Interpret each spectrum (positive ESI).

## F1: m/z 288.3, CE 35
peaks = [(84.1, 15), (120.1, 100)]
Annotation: Ion formula probably C17H38NO2+. It comes off at 28.8 min.

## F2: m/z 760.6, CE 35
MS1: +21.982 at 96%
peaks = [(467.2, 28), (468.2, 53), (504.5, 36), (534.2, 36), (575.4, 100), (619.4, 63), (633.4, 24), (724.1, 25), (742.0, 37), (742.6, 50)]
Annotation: Ion formula probably C42H83NO8P+. This scan alone may not settle the call. It comes off at 39.5 min.

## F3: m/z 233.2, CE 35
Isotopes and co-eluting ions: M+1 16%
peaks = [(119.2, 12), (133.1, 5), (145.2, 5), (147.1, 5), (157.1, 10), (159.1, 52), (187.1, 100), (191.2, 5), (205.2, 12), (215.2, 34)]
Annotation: Ion formula probably C15H21O2+. The call may need more than this one scan. It comes off at 23.3 min.

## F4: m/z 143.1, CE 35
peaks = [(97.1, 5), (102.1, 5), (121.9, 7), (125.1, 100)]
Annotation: Ion formula probably C7H15N2O+. The spectrum may be mixed. It comes off at 31.3 min.

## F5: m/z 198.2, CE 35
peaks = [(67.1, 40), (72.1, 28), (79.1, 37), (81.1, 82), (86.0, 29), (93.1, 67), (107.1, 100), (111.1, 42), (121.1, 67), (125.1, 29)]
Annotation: Ion formula probably C12H24NO+. It comes off at 26.8 min.

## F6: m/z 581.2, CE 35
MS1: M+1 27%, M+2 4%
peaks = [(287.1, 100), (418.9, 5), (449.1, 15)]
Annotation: Ion formula probably C26H29O15+. It comes off at 20.9 min.
Candidates, with the chance of each: Cyanidine-3-O-sambubioside, OCC1OC(Oc2cc3c(O)cc(O)cc3[o+]c2-c2ccc(O)c(O)c2)C(OC2OCC(O)C(O)C2O)C(O)C1O as [M]+ 16%; O=c1c(OC2OC(CO)C(O)C(OC3OCC(O)C(O)C3O)C2O)c(-c2ccc(O)cc2)oc2cc(O)cc(O)c12 as [M+H]+ 7%; none of these 77%

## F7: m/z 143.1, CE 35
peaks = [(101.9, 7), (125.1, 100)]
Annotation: Ion formula probably C7H15N2O+. It comes off at 32.6 min.

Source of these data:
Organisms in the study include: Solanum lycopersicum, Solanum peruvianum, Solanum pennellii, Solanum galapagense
Mass spectrometer: LTQ-FT (Thermo Fisher Scientific)
Sample metadata: cultivar: LA1777; organism: Solanum habrochaites; tissue: fruit
Data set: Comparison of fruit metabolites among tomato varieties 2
